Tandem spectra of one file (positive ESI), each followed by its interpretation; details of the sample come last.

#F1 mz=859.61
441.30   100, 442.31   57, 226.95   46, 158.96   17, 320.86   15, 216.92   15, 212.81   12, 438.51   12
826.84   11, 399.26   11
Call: [2M+Na]+ of C26H42O4; a weak lead is Diisononyl phthalate, CC(C)CCCCCCOC(=O)c1ccccc1C(=O)OCCCCCCC(C)C or something close to it. This ion alone may not settle the call. RT 688 s.

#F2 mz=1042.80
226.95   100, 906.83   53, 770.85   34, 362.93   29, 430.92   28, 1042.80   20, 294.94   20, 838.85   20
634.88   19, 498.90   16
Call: Best ion formula, uncertain: C64H109NNaO8+. This ion alone may not settle the call. RT 695 s.

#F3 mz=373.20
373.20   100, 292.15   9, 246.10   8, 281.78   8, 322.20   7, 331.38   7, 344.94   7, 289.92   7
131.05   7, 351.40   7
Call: Best ion formula, uncertain: C20H30NaO5+. A better scan would help confirm this. RT 301 s.

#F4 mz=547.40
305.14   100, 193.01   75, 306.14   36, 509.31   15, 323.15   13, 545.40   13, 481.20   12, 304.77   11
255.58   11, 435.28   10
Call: [M+H]+ of C33H54O6; a weak lead is Tris(2-ethylhexyl)trimellitate, CCCCC(CC)COC(=O)c1ccc(C(=O)OCC(CC)CCCC)c(C(=O)OCC(CC)CCCC)c1 or something close to it. A better scan would help confirm this. RT 634 s.
Possible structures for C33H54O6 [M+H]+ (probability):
- 20% Tris(2-ethylhexyl)trimellitate, CCCCC(CC)COC(=O)c1ccc(C(=O)OCC(CC)CCCC)c(C(=O)OCC(CC)CCCC)c1
- 14% trioctyl benzene-1,2,4-tricarboxylate, CCCCCCCCOC(=O)c1ccc(C(=O)OCCCCCCCC)c(C(=O)OCCCCCCCC)c1
- 5% CCCCCC(C)COC(=O)c1ccc(C(=O)OCCC(C)CCCC)c(C(=O)OCCCCC(C)CC)c1
- 61% other

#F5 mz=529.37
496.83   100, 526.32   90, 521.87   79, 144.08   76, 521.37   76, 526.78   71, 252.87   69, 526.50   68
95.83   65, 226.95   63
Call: Best ion formula, uncertain: C27H54NaO8+. This ion alone may not settle the call. RT 593 s.

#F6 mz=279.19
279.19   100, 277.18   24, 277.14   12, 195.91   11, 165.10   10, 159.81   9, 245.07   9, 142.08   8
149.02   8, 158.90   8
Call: Best ion formula, uncertain: C17H27O3+. This spectrum alone may not be enough to confirm it. RT 428 s.

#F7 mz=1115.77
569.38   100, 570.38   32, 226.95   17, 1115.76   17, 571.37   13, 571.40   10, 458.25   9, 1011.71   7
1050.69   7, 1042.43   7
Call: Ion formula C66H108NaO12+; adduct and structure open. This ion alone may not settle the call. RT 624 s.

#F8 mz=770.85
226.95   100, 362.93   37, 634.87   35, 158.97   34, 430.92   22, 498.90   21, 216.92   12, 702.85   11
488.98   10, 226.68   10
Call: Probably not a sample metabolite as such: salt cluster ion, C11H7O18F6Na10+. A better scan would help confirm this. RT 623 s.

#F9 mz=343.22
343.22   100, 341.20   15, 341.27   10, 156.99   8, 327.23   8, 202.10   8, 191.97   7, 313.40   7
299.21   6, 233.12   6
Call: Best ion formula, uncertain: C20H32NaO3+. This ion alone may not settle the call. RT 460 s.

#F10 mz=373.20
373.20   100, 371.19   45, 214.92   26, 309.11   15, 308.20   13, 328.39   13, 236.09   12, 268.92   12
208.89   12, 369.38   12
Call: Best ion formula, uncertain: C20H30NaO5+. A better scan would help confirm this. RT 236 s.

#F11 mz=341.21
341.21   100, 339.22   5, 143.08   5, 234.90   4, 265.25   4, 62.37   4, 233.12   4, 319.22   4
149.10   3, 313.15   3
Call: Best ion formula, uncertain: C20H30NaO3+. This ion alone may not settle the call. RT 424 s.

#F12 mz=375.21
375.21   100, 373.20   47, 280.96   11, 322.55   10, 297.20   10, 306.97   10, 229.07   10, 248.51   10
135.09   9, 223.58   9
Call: Best ion formula, uncertain: C20H32NaO5+. A better scan would help confirm this. RT 232 s.

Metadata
Species: Cyanobacteria
MS platform: maXis
Study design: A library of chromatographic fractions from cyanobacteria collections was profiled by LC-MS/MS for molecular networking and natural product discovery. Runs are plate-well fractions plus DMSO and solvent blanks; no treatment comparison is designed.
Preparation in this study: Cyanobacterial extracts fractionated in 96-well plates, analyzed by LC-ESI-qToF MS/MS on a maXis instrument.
Method: LC-ESI-qToF MS/MS, maXis
Project: Cyanobacteria
